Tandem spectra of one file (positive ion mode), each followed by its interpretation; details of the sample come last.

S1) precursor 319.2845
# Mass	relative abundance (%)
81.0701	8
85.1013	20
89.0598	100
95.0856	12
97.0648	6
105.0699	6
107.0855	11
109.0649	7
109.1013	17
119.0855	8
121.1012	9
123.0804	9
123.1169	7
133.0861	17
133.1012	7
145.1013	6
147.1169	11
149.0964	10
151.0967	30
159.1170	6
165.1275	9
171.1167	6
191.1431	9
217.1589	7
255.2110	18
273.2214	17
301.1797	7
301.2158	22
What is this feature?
Ion formula probably C18H39O4+. Likely class: Organooxygen compounds. (p = 0.78). Eluted at 10.4 min.
Peaks:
m/z 165.1275 C11H17O+
m/z 151.0967 C6H15O4+
m/z 147.1169 C11H15+
m/z 133.1012 C10H13+
m/z 123.1169 C9H15+
m/z 123.0804 C8H11O+
m/z 121.1012 C9H13+
m/z 119.0855 C9H11+
m/z 109.1013 C8H13+
m/z 109.0649 C7H9O+
m/z 107.0855 C8H11+
m/z 105.0699 C8H9+
m/z 97.0648 C6H9O+
m/z 95.0856 C7H11+
m/z 85.1013 C6H13+
m/z 81.0701 C6H9+
Chance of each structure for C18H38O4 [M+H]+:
Triethylene Glycol Monododecyl Ether, CCCCCCCCCCCCOCCOCCOCCO 0.15
other 0.85

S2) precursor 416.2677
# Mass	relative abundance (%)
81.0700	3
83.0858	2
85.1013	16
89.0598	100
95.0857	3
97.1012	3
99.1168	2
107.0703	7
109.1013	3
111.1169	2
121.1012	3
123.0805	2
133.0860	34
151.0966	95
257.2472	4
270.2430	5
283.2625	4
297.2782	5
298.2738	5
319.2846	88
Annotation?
[M+NH4]+ of C18H38O7S; a weak lead is 2-[2-(2-dodecoxyethoxy)ethoxy]ethyl hydrogen sulfate, CCCCCCCCCCCCOCCOCCOCCOS(=O)(=O)O or something close to it. Likely class: Organic sulfuric acids and derivatives. (p = 0.69). Eluted at 10.4 min.
Peaks:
m/z 319.2846 C18H39O4+ (H3NO3S lost)
m/z 270.2430 C16H32NO2+
m/z 151.0966 C6H15O4+
m/z 133.0860 C6H13O3+
m/z 107.0703 C4H11O3+
m/z 89.0598 C4H9O2+
m/z 85.1013 C6H13+
Chance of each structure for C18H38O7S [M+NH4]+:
2-[2-(2-dodecoxyethoxy)ethoxy]ethyl hydrogen sulfate, CCCCCCCCCCCCOCCOCCOCCOS(=O)(=O)O 0.69
other 0.31

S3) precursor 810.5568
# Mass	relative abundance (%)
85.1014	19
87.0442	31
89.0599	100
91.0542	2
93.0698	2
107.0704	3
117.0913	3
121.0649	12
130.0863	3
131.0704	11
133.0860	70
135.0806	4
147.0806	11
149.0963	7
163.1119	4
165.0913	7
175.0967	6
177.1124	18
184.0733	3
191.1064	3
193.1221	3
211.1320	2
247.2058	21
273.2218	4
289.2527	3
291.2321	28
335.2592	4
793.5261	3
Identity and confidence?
[M+NH4]+ of C41H76O14; a weak lead is CCCCCCCCCc1ccc(OCCOCCOCCOCCOCCOCCOCCOCCOCCOCCOCCOCCOCCO)cc1 or something close to it. (p = 0.52). Eluted at 10.6 min.
Peaks:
m/z 335.2592 C21H35O3+
m/z 291.2321 C19H31O2+
m/z 247.2058 C17H27O+
m/z 177.1124 C8H17O4+
m/z 175.0967 C8H15O4+
m/z 165.0913 C10H13O2+
m/z 163.1119 C11H15O+
m/z 149.0963 C10H13O+
m/z 147.0806 C10H11O+
m/z 135.0806 C9H11O+
m/z 133.0860 C6H13O3+
m/z 131.0704 C6H11O3+
m/z 121.0649 C8H9O+
m/z 89.0599 C4H9O2+
m/z 87.0442 C4H7O2+
m/z 85.1014 C6H13+
Chance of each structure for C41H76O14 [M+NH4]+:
CCCCCCCCCc1ccc(OCCOCCOCCOCCOCCOCCOCCOCCOCCOCCOCCOCCOCCO)cc1 0.23
CCCCCCC(C)(C)c1ccc(OCCOCCOCCOCCOCCOCCOCCOCCOCCOCCOCCOCCOCCO)cc1 0.05
CCC(C)CCC(CC)c1ccc(OCCOCCOCCOCCOCCOCCOCCOCCOCCOCCOCCOCCOCCO)cc1 0.05
CCCCCC(C)(CC)c1ccc(OCCOCCOCCOCCOCCOCCOCCOCCOCCOCCOCCOCCOCCO)cc1 0.03
other 0.64

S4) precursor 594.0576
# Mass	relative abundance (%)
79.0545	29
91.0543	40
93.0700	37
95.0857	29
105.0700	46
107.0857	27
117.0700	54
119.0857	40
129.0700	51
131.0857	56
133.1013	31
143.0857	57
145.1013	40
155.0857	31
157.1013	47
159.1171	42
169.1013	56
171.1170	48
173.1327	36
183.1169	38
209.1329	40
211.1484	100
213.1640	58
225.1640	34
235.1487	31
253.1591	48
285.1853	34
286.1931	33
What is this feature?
Small ions: 173.1327 C13H17+, 171.1170 C13H15+, 169.1013 C13H13+, 159.1171 C12H15+, 157.1013 C12H13+, 155.0857 C12H11+, 145.1013 C11H13+, 143.0857 C11H11+, 133.1013 C10H13+, 131.0857 C10H11+, 129.0700 C10H9+, 119.0857 C9H11+, 117.0700 C9H9+, 107.0857 C8H11+, 105.0700 C8H9+, 95.0857 C7H11+, 93.0700 C7H9+, 91.0543 C7H7+, 79.0545 C6H7+. Commonly read as 91.0543 (benzyl or tropylium), though other structures fit. Formula: undetermined. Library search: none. Eluted at 10.3 min.

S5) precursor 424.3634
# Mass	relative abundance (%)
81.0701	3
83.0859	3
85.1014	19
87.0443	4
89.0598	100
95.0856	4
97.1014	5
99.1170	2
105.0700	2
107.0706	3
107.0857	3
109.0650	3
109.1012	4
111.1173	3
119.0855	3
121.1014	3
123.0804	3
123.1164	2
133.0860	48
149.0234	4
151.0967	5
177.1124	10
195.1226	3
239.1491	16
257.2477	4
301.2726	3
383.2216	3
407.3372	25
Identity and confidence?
Likely Laureth-5, CCCCCCCCCCCCOCCOCCOCCOCCOCCO or a close isomer (C22H46O6, [M+NH4]+). (p = 0.80). Eluted at 10.5 min.
Peaks:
m/z 407.3372 C22H47O6+ (NH3 lost)
m/z 239.1491 C10H23O6+
m/z 151.0967 C6H15O4+
m/z 109.1012 C8H13+
m/z 97.1014 C7H13+
m/z 95.0856 C7H11+
m/z 85.1014 C6H13+
Chance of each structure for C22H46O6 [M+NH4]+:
Laureth-5, CCCCCCCCCCCCOCCOCCOCCOCCOCCO 0.80
other 0.20

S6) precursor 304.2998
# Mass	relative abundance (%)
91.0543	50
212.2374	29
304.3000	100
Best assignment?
Benzododecinium, CCCCCCCCCCCC[N+](C)(C)Cc1ccccc1 or a close isomer (C21H38N, [M]+). Likely class: Benzene and substituted derivatives. (p = 0.97). Eluted at 10.5 min.
Peaks:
m/z 304.3000 C21H38N+ precursor
m/z 212.2374 C14H30N+ (C7H8 lost)
m/z 91.0543 C7H7+
Chance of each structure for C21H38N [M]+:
Benzododecinium, CCCCCCCCCCCC[N+](C)(C)Cc1ccccc1 0.97
other 0.03

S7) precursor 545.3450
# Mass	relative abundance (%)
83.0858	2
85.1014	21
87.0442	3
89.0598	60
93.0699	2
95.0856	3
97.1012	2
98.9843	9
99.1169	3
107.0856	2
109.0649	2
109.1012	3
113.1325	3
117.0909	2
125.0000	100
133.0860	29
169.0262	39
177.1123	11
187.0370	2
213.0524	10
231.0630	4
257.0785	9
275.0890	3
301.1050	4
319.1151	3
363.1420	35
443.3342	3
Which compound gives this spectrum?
[M+H]+ of C25H53O10P; a weak lead is CCCCCCCCCCCCCOCCOCCOCCOCCOCCOCCOP(=O)(O)O or something close to it. Likely class: Organic phosphoric acids and derivatives. (p = 0.50). Eluted at 10.4 min.
Peaks:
m/z 363.1420 C12H28O10P+
m/z 301.1050 C10H22O8P+
m/z 257.0785 C8H18O7P+
m/z 213.0524 C6H14O6P+
m/z 177.1123 C8H17O4+
m/z 169.0262 C4H10O5P+
m/z 133.0860 C6H13O3+
m/z 125.0000 C2H6O4P+
m/z 98.9843 H4O4P+
m/z 89.0598 C4H9O2+
m/z 85.1014 C6H13+
Chance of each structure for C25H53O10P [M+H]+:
CCCCCCCCCCCCCOCCOCCOCCOCCOCCOCCOP(=O)(O)O 0.18
CC(C)CCCCCCCCCCOCCOCCOCCOCCOCCOCCOP(=O)(O)O 0.08
other 0.74

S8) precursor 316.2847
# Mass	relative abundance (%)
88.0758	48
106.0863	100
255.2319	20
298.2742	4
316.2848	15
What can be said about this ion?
Likely N,N-bis(2-hydroxyethyl)tetradecanamide, CCCCCCCCCCCCCC(=O)N(CCO)CCO or a close isomer (C18H37NO3, [M+H]+). Likely class: Fatty Acyls. (p = 0.73). Eluted at 10.4 min.
Peaks:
m/z 316.2848 C18H38NO3+ precursor
m/z 255.2319 C16H31O2+ (C2H7NO lost)
m/z 106.0863 C4H12NO2+
m/z 88.0758 C4H10NO+
Chance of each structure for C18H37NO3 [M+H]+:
N,N-bis(2-hydroxyethyl)tetradecanamide, CCCCCCCCCCCCCC(=O)N(CCO)CCO 0.73
other 0.27

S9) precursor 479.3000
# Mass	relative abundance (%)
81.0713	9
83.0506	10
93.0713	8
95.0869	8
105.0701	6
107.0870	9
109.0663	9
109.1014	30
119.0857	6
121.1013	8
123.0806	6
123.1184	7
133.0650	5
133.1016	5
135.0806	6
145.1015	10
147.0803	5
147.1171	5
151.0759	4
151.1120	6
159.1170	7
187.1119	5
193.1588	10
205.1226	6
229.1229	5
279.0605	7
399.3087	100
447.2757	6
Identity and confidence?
Composition C27H43O7+; not identified further. A better scan would help confirm this. Eluted at 10.3 min.

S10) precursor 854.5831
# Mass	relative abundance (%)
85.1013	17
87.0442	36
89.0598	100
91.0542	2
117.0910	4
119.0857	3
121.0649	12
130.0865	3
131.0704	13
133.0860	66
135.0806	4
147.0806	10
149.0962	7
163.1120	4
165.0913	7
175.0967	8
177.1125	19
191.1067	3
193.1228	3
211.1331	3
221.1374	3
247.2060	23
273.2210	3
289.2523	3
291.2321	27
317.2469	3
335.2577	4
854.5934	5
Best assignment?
[M+NH4]+ of C43H80O15; a weak lead is CCCCCCCCCc1ccc(OCCOCCOCCOCCOCCOCCOCCOCCOCCOCCOCCOCCOCCOCCO)cc1 or something close to it. (p = 0.52). Eluted at 10.6 min.
Peaks:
m/z 854.5934 C43H84NO15+ precursor
m/z 335.2577 C21H35O3+
m/z 291.2321 C19H31O2+
m/z 247.2060 C17H27O+
m/z 177.1125 C8H17O4+
m/z 175.0967 C8H15O4+
m/z 165.0913 C10H13O2+
m/z 163.1120 C11H15O+
m/z 149.0962 C10H13O+
m/z 147.0806 C10H11O+
m/z 135.0806 C9H11O+
m/z 133.0860 C6H13O3+
m/z 131.0704 C6H11O3+
m/z 121.0649 C8H9O+
m/z 89.0598 C4H9O2+
m/z 87.0442 C4H7O2+
m/z 85.1013 C6H13+
Chance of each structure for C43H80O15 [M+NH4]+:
CCCCCCCCCc1ccc(OCCOCCOCCOCCOCCOCCOCCOCCOCCOCCOCCOCCOCCOCCO)cc1 0.33
CCC(C)CCC(CC)c1ccc(OCCOCCOCCOCCOCCOCCOCCOCCOCCOCCOCCOCCOCCOCCO)cc1 0.06
CCCCCCC(C)(C)c1ccc(OCCOCCOCCOCCOCCOCCOCCOCCOCCOCCOCCOCCOCCOCCO)cc1 0.04
other 0.57

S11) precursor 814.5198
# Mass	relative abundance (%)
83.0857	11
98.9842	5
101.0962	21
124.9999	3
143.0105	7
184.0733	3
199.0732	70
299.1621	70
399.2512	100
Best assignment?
[2M+NH4]+ of C18H39O7P; best candidate, uncertain: Tri(butoxyethyl)phosphate, CCCCOCCOP(=O)(OCCOCCCC)OCCOCCCC. Another ion of the same compound would help confirm this. (p = 0.54). Eluted at 10.5 min.
Peaks:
m/z 399.2512 C18H40O7P+
m/z 299.1621 C12H28O6P+
m/z 199.0732 C6H16O5P+
m/z 143.0105 C2H8O5P+
m/z 101.0962 C6H13O+
m/z 98.9842 H4O4P+
m/z 83.0857 C6H11+

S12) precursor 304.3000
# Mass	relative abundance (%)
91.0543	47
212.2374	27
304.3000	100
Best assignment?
Benzododecinium, CCCCCCCCCCCC[N+](C)(C)Cc1ccccc1 or a close isomer (C21H38N, [M]+). Likely class: Benzene and substituted derivatives. (p = 0.97). Eluted at 10.6 min.
Peaks:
m/z 304.3000 C21H38N+ precursor
m/z 212.2374 C14H30N+ (C7H8 lost)
m/z 91.0543 C7H7+
Chance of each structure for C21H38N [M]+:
Benzododecinium, CCCCCCCCCCCC[N+](C)(C)Cc1ccccc1 0.97
other 0.03

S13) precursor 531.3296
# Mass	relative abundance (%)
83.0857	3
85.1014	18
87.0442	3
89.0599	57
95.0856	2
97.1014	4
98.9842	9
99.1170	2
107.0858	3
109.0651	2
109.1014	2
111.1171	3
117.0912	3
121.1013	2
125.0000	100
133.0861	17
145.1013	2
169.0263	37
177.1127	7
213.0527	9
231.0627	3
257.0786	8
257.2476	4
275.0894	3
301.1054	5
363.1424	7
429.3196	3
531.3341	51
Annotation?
Small ions: 133.0861 C6H13O3+, 89.0599 C4H9O2+, 85.1014 C6H13+. Commonly read as 133.0861 (polyethylene glycol unit), 89.0599 (polyethylene glycol unit), though other structures fit. Candidate ion formulas, none certain: C29H48NaO7+ (100% of fragment height). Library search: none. Eluted at 10.2 min.

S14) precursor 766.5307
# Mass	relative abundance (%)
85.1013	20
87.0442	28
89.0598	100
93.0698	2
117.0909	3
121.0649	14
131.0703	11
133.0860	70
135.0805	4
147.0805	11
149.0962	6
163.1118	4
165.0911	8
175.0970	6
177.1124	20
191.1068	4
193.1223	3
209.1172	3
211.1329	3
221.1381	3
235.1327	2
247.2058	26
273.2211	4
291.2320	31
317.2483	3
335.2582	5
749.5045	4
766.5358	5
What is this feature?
[M+NH4]+ of C39H72O13; a weak lead is CCCCCCCCCc1ccc(OCCOCCOCCOCCOCCOCCOCCOCCOCCOCCOCCOCCO)cc1 or something close to it. (p = 0.52). Eluted at 10.6 min.
Peaks:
m/z 766.5358 C39H76NO13+ precursor
m/z 749.5045 C39H73O13+ (NH3 lost)
m/z 335.2582 C21H35O3+
m/z 291.2320 C19H31O2+
m/z 273.2211 C19H29O+
m/z 247.2058 C17H27O+
m/z 177.1124 C8H17O4+
m/z 175.0970 C8H15O4+
m/z 165.0911 C10H13O2+
m/z 163.1118 C11H15O+
m/z 149.0962 C10H13O+
m/z 147.0805 C10H11O+
m/z 135.0805 C9H11O+
m/z 133.0860 C6H13O3+
m/z 131.0703 C6H11O3+
m/z 121.0649 C8H9O+
m/z 89.0598 C4H9O2+
m/z 87.0442 C4H7O2+
m/z 85.1013 C6H13+
Chance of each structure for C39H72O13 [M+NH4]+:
CCCCCCCCCc1ccc(OCCOCCOCCOCCOCCOCCOCCOCCOCCOCCOCCOCCO)cc1 0.33
CCCCCCC(C)(C)c1ccc(OCCOCCOCCOCCOCCOCCOCCOCCOCCOCCOCCOCCO)cc1 0.04
other 0.63

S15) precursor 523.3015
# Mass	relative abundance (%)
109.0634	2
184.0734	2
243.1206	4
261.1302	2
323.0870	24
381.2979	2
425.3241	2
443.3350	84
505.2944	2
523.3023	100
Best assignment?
C23H49NaO9P+; most likely C23H49O9P as [M+Na]+. No structure assigned. (p = 0.81). Eluted at 10.3 min.
Peaks:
m/z 523.3023 C23H49NaO9P+ precursor
m/z 443.3350 C23H48NaO6+ (HPO3 lost)
m/z 323.0870 C10H21NaO8P+
m/z 243.1206 C10H20NaO5+
Chance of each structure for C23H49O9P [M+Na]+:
CCCCCCCCCCCCCOCCOCCOCCOCCOCCOP(=O)(O)O 0.32
CC(C)CCCCCCCCCCOCCOCCOCCOCCOCCOP(=O)(O)O (in silico) 0.05
other 0.63

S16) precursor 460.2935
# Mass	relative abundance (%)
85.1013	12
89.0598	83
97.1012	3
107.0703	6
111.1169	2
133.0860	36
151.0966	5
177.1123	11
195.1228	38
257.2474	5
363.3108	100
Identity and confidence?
Likely CCCCCCCCCCCCOCCOCCOCCOCCOS(=O)(=O)O or a close isomer (C20H42O8S, [M+NH4]+). Likely class: Organic sulfuric acids and derivatives. (p = 0.75). Eluted at 10.4 min.
Peaks:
m/z 363.3108 C20H43O5+ (H3NO3S lost)
m/z 257.2474 C16H33O2+
m/z 195.1228 C8H19O5+
m/z 177.1123 C8H17O4+
m/z 151.0966 C6H15O4+
m/z 133.0860 C6H13O3+
m/z 107.0703 C4H11O3+
m/z 89.0598 C4H9O2+
m/z 85.1013 C6H13+
Chance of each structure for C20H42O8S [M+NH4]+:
CCCCCCCCCCCCOCCOCCOCCOCCOS(=O)(=O)O 0.75
other 0.25

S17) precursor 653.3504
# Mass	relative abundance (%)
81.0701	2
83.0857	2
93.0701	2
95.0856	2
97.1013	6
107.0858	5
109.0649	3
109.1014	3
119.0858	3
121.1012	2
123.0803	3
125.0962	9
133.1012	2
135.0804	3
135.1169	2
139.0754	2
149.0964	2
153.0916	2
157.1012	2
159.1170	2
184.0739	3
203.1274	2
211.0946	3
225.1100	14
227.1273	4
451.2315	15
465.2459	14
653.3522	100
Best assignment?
C32H54NaO12+; most likely C32H54O12 as [M+Na]+. No structure assigned. A better scan would help confirm this. (p = 0.90). Eluted at 10.5 min.
Peaks:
m/z 653.3522 C32H54NaO12+ precursor
m/z 465.2459 C23H38NaO8+
m/z 227.1273 C12H19O4+
m/z 225.1100 C10H18NaO4+
m/z 211.0946 C9H16NaO4+
m/z 203.1274 C10H19O4+
m/z 184.0739 C9H12O4+•
m/z 159.1170 C12H15+
m/z 157.1012 C12H13+
m/z 153.0916 C9H13O2+
m/z 149.0964 C10H13O+
m/z 139.0754 C8H11O2+
m/z 135.1169 C10H15+
m/z 135.0804 C9H11O+
m/z 133.1012 C10H13+
m/z 125.0962 C8H13O+
m/z 123.0803 C8H11O+
m/z 121.1012 C9H13+
m/z 119.0858 C9H11+
m/z 109.1014 C8H13+
m/z 109.0649 C7H9O+
m/z 107.0858 C8H11+
m/z 97.1013 C7H13+
m/z 95.0856 C7H11+
m/z 93.0701 C7H9+
m/z 83.0857 C6H11+
m/z 81.0701 C6H9+

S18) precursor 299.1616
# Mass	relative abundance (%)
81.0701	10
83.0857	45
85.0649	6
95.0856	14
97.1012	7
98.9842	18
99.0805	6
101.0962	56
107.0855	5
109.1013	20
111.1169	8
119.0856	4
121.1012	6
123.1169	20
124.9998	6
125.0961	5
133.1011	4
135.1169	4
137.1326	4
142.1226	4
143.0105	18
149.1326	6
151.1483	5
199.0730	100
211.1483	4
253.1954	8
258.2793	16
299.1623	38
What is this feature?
Likely Bis(2-butoxyethyl) hydrogen phosphate, CCCCOCCOP(=O)(O)OCCOCCCC or a close isomer (C12H27O6P, [M+H]+). Likely class: Organic phosphoric acids and derivatives. (p = 0.78). Eluted at 10.4 min.
Peaks:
m/z 299.1623 C12H28O6P+ precursor
m/z 199.0730 C6H16O5P+
m/z 151.1483 C11H19+
m/z 149.1326 C11H17+
m/z 143.0105 C2H8O5P+
m/z 137.1326 C10H17+
m/z 133.1011 C10H13+
m/z 125.0961 C8H13O+
m/z 124.9998 C2H6O4P+
m/z 123.1169 C9H15+
m/z 121.1012 C9H13+
m/z 111.1169 C8H15+
m/z 109.1013 C8H13+
m/z 107.0855 C8H11+
m/z 101.0962 C6H13O+
m/z 99.0805 C6H11O+
m/z 98.9842 H4O4P+
m/z 97.1012 C7H13+
m/z 95.0856 C7H11+
m/z 85.0649 C5H9O+
m/z 83.0857 C6H11+
m/z 81.0701 C6H9+
Chance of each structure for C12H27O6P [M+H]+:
Bis(2-butoxyethyl) hydrogen phosphate, CCCCOCCOP(=O)(O)OCCOCCCC 0.41
other 0.59

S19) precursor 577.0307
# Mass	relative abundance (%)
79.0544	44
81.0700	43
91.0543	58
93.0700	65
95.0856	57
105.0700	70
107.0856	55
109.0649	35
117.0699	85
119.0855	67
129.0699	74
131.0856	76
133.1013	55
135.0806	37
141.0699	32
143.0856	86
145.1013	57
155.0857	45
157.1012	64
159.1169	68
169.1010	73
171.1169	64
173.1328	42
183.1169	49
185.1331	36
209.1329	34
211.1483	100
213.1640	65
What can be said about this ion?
Small ions: 173.1328 C13H17+, 171.1169 C13H15+, 169.1010 C13H13+, 159.1169 C12H15+, 157.1012 C12H13+, 155.0857 C12H11+, 145.1013 C11H13+, 143.0856 C11H11+, 141.0699 C11H9+, 135.0806 C9H11O+, 133.1013 C10H13+, 131.0856 C10H11+, 129.0699 C10H9+, 119.0855 C9H11+, 117.0699 C9H9+, 109.0649 C7H9O+, 107.0856 C8H11+, 105.0700 C8H9+, 95.0856 C7H11+, 93.0700 C7H9+, 91.0543 C7H7+, 81.0700 C6H9+, 79.0544 C6H7+. Commonly read as 91.0543 (benzyl or tropylium), though other structures fit. Formula: undetermined. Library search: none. Eluted at 10.3 min.

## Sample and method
Source given for the study: environmental samples
Acquired on: Q Exactive
Material: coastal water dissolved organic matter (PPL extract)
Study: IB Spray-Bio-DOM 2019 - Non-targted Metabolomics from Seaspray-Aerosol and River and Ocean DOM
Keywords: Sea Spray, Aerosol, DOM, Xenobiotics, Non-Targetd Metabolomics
